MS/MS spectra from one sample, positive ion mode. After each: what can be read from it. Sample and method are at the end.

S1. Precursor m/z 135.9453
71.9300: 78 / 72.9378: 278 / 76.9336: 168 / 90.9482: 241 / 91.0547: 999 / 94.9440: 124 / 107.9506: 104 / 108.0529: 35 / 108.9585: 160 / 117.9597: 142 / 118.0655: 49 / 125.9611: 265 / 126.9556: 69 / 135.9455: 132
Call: Reads as inorganic or metal-containing ion. Confidence 0.80. It comes off at 4.6 min.

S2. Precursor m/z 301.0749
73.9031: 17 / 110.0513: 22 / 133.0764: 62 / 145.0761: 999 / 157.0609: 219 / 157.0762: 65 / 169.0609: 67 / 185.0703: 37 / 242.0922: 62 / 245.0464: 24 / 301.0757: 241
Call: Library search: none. Formula: undetermined. By mass alone: 157.0762 C10H9N2+, 145.0761 C9H9N2+, 133.0764 C8H9N2+. It comes off at 3.1 min.

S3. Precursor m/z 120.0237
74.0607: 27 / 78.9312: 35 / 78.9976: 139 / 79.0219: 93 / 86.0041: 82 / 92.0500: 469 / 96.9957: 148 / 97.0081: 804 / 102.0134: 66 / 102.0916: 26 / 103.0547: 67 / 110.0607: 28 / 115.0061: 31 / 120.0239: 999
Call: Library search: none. Formula: undetermined. It comes off at 4.8 min.

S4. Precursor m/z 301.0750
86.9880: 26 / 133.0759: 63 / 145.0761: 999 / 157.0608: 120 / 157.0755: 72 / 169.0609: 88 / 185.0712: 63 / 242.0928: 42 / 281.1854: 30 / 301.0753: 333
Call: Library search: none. Formula: undetermined. By mass alone: 145.0761 C9H9N2+, 133.0759 C8H9N2+. It comes off at 4.7 min.

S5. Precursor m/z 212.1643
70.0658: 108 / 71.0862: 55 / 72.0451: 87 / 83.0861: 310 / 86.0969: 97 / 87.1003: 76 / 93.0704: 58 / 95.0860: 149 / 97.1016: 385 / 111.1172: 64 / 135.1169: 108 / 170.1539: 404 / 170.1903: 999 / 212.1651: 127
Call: Tentative composition C12H22NO2+. Confidence 0.81. It comes off at 3.1 min.
Peak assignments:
- 212.1651 C12H22NO2+ precursor
- 170.1539 C10H20NO+ loss of C2H2O
- 135.1169 C10H15+ loss of C2H7NO2
- 111.1172 C8H15+
- 97.1016 C7H13+
- 95.0860 C7H11+
- 93.0704 C7H9+
- 86.0969 C5H12N+
- 83.0861 C6H11+
- 72.0451 C3H6NO+
- 71.0862 C5H11+
- 70.0658 C4H8N+

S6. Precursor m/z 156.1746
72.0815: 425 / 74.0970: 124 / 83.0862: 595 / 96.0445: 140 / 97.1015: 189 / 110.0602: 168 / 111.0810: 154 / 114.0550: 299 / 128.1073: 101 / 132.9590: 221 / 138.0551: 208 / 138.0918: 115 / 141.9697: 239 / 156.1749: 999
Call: The ion is C10H22N+. It comes off at 3.3 min.

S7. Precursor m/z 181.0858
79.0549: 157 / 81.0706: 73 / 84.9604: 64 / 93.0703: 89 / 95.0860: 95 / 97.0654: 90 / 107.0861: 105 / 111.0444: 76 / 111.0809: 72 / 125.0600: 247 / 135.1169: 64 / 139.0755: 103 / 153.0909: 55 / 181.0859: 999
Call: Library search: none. Formula: undetermined. Precursor loses CO to 153.0909, C2H2O to 139.0755, C2H2O3 to 107.0861, C3H2O3 to 95.0860. By mass alone: 125.0600 C7H9O2+, 111.0809 C7H11O+, 111.0444 C6H7O2+, 107.0861 C8H11+, 97.0654 C6H9O+, 95.0860 C7H11+, 93.0703 C7H9+. It comes off at 4.0 min.

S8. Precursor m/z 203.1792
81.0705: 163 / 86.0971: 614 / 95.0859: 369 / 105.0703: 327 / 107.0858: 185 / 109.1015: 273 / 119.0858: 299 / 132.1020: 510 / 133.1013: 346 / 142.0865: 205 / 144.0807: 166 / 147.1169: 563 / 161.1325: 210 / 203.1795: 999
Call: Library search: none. Formula: undetermined. Precursor loses C3H6 to 161.1325, C4H8 to 147.1169. By mass alone: 161.1325 C12H17+, 147.1169 C11H15+, 133.1013 C10H13+, 119.0858 C9H11+, 109.1015 C8H13+, 107.0858 C8H11+, 105.0703 C8H9+, 95.0859 C7H11+. It comes off at 3.3 min.

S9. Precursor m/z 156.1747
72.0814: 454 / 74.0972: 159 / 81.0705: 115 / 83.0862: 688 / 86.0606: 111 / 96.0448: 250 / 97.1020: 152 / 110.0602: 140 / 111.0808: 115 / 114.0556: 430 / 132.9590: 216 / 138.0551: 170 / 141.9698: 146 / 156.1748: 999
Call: The ion is C10H22N+. It comes off at 4.1 min.

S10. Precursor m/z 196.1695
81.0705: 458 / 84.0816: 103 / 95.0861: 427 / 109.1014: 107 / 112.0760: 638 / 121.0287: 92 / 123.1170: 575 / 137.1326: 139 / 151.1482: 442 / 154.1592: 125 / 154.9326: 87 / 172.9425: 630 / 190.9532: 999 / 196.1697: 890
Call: Tentative composition C12H22NO+. Confidence 0.89. It comes off at 4.8 min.
Peak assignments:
- 196.1697 C12H22NO+ precursor
- 154.1592 C10H20N+ loss of C2H2O
- 151.1482 C11H19+ loss of CH3NO
- 137.1326 C10H17+ loss of C2H5NO
- 123.1170 C9H15+ loss of C3H7NO
- 112.0760 C6H10NO+ loss of C6H12
- 109.1014 C8H13+ loss of C4H9NO
- 95.0861 C7H11+
- 84.0816 C5H10N+
- 81.0705 C6H9+

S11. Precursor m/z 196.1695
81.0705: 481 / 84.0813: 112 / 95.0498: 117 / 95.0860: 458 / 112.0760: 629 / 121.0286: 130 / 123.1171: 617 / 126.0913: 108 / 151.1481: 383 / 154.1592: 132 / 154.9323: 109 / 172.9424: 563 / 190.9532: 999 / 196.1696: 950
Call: Tentative composition C12H22NO+. Confidence 0.89. It comes off at 3.2 min.
Peak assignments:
- 196.1696 C12H22NO+ precursor
- 154.1592 C10H20N+ loss of C2H2O
- 151.1481 C11H19+ loss of CH3NO
- 126.0913 C7H12NO+ loss of C5H10
- 123.1171 C9H15+ loss of C3H7NO
- 112.0760 C6H10NO+ loss of C6H12
- 95.0860 C7H11+
- 95.0498 C6H7O+
- 84.0813 C5H10N+
- 81.0705 C6H9+

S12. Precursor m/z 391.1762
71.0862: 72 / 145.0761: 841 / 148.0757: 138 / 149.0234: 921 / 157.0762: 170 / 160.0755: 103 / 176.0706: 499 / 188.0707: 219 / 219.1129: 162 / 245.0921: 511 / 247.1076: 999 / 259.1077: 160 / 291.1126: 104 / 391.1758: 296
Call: Tentative composition C22H23N4O3+. Confidence 0.63. It comes off at 3.1 min.
Peak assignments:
- 391.1758 C22H23N4O3+ precursor
- 291.1126 C18H15N2O2+
- 259.1077 C14H15N2O3+
- 247.1076 C13H15N2O3+
- 245.0921 C13H13N2O3+
- 219.1129 C12H15N2O2+
- 188.0707 C11H10NO2+
- 176.0706 C10H10NO2+
- 160.0755 C10H10NO+
- 157.0762 C10H9N2+
- 149.0234 C8H5O3+
- 148.0757 C9H10NO+
- 145.0761 C9H9N2+
- 71.0862 C5H11+

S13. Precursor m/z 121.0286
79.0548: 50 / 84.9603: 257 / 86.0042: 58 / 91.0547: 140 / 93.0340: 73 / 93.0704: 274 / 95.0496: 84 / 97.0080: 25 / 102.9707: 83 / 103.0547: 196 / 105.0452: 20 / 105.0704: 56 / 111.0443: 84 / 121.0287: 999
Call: The ion is C7H5O2+. Possibly formed in the source. It comes off at 4.0 min.

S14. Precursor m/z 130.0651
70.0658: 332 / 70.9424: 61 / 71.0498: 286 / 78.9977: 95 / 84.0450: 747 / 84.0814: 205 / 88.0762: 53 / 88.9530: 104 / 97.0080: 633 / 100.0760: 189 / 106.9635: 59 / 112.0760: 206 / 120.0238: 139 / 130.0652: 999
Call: Tentative composition C9H8N+. Possibly formed in the source. Some main peaks are unassigned, so the spectrum may be mixed. It comes off at 3.2 min.

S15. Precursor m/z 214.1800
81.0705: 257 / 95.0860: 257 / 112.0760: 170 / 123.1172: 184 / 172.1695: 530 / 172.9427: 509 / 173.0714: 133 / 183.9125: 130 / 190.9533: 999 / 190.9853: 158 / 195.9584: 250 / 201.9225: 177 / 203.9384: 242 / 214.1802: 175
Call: Tentative composition C12H24NO2+. It comes off at 3.3 min.

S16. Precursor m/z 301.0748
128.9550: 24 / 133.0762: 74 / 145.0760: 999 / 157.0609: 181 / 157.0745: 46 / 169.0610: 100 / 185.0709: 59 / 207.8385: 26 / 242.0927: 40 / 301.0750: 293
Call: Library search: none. Formula: undetermined. By mass alone: 145.0760 C9H9N2+, 133.0762 C8H9N2+. It comes off at 3.9 min.

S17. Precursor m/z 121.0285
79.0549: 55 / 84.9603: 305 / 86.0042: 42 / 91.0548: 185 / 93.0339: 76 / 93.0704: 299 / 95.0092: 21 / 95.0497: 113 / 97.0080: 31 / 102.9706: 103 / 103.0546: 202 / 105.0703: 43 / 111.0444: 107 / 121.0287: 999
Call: Tentative composition C7H5O2+. Another ion of the same compound would help confirm this. It comes off at 4.8 min.

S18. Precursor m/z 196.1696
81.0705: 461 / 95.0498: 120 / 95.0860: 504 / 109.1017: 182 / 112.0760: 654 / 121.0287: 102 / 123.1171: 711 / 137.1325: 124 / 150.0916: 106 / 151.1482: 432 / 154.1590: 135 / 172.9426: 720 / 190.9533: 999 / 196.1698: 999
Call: Tentative composition C12H22NO+. Confidence 0.89. It comes off at 4.0 min.
Peak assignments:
- 196.1698 C12H22NO+ precursor
- 154.1590 C10H20N+ loss of C2H2O
- 151.1482 C11H19+ loss of CH3NO
- 137.1325 C10H17+ loss of C2H5NO
- 123.1171 C9H15+ loss of C3H7NO
- 112.0760 C6H10NO+ loss of C6H12
- 109.1017 C8H13+ loss of C4H9NO
- 95.0860 C7H11+
- 95.0498 C6H7O+
- 81.0705 C6H9+

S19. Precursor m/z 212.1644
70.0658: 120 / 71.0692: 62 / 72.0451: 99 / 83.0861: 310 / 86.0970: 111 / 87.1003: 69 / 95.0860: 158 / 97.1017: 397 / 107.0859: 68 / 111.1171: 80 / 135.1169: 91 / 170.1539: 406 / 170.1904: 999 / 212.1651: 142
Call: Tentative composition C12H22NO2+. Confidence 0.81. It comes off at 4.8 min.
Peak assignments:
- 212.1651 C12H22NO2+ precursor
- 170.1539 C10H20NO+ loss of C2H2O
- 135.1169 C10H15+ loss of C2H7NO2
- 111.1171 C8H15+
- 107.0859 C8H11+
- 97.1017 C7H13+
- 95.0860 C7H11+
- 86.0970 C5H12N+
- 83.0861 C6H11+
- 72.0451 C3H6NO+
- 70.0658 C4H8N+

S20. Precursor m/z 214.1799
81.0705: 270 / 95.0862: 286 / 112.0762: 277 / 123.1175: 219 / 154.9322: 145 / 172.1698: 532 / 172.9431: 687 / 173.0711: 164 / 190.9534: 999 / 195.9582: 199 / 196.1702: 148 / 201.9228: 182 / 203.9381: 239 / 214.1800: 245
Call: Tentative composition C12H24NO2+. Some main peaks are unassigned, so the spectrum may be mixed. It comes off at 4.0 min.

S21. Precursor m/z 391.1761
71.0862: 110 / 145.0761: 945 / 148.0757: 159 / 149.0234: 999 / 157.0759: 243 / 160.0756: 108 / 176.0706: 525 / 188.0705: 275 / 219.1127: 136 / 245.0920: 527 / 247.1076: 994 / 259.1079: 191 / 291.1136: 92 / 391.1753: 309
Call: Tentative composition C22H23N4O3+. Confidence 0.63. It comes off at 3.9 min.
Peak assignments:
- 391.1753 C22H23N4O3+ precursor
- 291.1136 C18H15N2O2+
- 259.1079 C14H15N2O3+
- 247.1076 C13H15N2O3+
- 245.0920 C13H13N2O3+
- 219.1127 C12H15N2O2+
- 188.0705 C11H10NO2+
- 176.0706 C10H10NO2+
- 160.0756 C10H10NO+
- 157.0759 C10H9N2+
- 149.0234 C8H5O3+
- 148.0757 C9H10NO+
- 145.0761 C9H9N2+
- 71.0862 C5H11+

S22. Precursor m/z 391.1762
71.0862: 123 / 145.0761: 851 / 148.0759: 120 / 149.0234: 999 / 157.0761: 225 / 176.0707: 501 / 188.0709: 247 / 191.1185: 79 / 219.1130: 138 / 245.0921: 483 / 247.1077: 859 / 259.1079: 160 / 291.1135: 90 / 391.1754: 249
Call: Tentative composition C22H23N4O3+. Confidence 0.63. It comes off at 4.7 min.
Peak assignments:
- 391.1754 C22H23N4O3+ precursor
- 291.1135 C18H15N2O2+
- 259.1079 C14H15N2O3+
- 247.1077 C13H15N2O3+
- 245.0921 C13H13N2O3+
- 219.1130 C12H15N2O2+
- 191.1185 C11H15N2O+
- 188.0709 C11H10NO2+
- 176.0707 C10H10NO2+
- 157.0761 C10H9N2+
- 149.0234 C8H5O3+
- 148.0759 C9H10NO+
- 145.0761 C9H9N2+
- 71.0862 C5H11+

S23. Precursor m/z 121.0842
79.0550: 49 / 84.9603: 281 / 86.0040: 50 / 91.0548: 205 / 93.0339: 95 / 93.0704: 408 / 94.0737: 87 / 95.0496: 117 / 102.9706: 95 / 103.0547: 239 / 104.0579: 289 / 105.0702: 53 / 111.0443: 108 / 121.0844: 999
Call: Tentative composition C8H10N+. What was isolated is the M+1 isotope of that ion. It comes off at 3.7 min.

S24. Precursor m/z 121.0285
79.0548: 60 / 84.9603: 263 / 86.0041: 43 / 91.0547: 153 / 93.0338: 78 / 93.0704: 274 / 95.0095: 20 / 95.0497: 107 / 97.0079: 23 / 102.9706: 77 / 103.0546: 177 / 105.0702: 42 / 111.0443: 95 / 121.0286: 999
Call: Tentative composition C7H5O2+. Another ion of the same compound would help confirm this. It comes off at 3.2 min.

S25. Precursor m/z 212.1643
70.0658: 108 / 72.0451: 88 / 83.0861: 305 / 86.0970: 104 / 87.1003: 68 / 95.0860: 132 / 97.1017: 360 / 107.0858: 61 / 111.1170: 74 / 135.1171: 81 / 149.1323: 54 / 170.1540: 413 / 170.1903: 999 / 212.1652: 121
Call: Tentative composition C12H22NO2+. Confidence 0.81. It comes off at 4.0 min.
Peak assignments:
- 212.1652 C12H22NO2+ precursor
- 170.1540 C10H20NO+ loss of C2H2O
- 149.1323 C11H17+ loss of CH5NO2
- 135.1171 C10H15+ loss of C2H7NO2
- 111.1170 C8H15+
- 107.0858 C8H11+
- 97.1017 C7H13+
- 95.0860 C7H11+
- 86.0970 C5H12N+
- 83.0861 C6H11+
- 72.0451 C3H6NO+
- 70.0658 C4H8N+

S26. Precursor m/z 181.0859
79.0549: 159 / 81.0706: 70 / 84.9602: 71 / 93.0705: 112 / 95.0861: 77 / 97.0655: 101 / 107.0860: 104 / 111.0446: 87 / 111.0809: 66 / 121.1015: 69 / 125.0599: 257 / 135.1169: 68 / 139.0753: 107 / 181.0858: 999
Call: C10H13O3+; most likely C10H12O3 as [M+H]+. No structure assigned. Confidence 0.75. It comes off at 4.8 min.
Peak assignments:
- 181.0858 C10H13O3+ precursor
- 139.0753 C8H11O2+ loss of C2H2O
- 125.0599 C7H9O2+ loss of C3H4O
- 111.0809 C7H11O+ loss of C3H2O2
- 111.0446 C6H7O2+ loss of C4H6O
- 107.0860 C8H11+ loss of C2H2O3
- 97.0655 C6H9O+ loss of C4H4O2
- 95.0861 C7H11+ loss of C3H2O3
- 93.0705 C7H9+ loss of C3H4O3
- 81.0706 C6H9+
- 79.0549 C6H7+
Structure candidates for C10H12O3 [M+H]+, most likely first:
- Anisyl acetate, COc1ccc(COC(C)=O)cc1 0.13
- Ethyl (R)-(-)-mandelate, CCOC(=O)C(O)c1ccccc1 0.12
- other 0.75

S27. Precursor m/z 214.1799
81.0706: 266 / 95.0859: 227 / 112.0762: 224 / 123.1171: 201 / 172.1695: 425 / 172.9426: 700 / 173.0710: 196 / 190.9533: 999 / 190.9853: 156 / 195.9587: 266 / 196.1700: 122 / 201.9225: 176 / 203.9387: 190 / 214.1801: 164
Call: Tentative composition C12H24NO2+. Some main peaks are unassigned, so the spectrum may be mixed. It comes off at 5.2 min.

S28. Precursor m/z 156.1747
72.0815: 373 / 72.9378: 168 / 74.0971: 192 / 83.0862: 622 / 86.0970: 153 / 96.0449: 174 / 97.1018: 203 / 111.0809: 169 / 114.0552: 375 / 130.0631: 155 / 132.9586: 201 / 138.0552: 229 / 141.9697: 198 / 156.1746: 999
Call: The ion is C10H22N+. It comes off at 4.9 min.

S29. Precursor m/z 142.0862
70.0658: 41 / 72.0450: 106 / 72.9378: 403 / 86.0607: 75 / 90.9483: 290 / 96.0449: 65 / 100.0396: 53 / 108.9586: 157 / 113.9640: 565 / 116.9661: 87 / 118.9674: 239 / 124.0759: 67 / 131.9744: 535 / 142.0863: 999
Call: Tentative composition C7H12NO2+. Some main peaks are unassigned, so the spectrum may be mixed. It comes off at 3.1 min.

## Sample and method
Acquired on: Q Exactive
Run type: medium control
Extract: methanol
Dataset: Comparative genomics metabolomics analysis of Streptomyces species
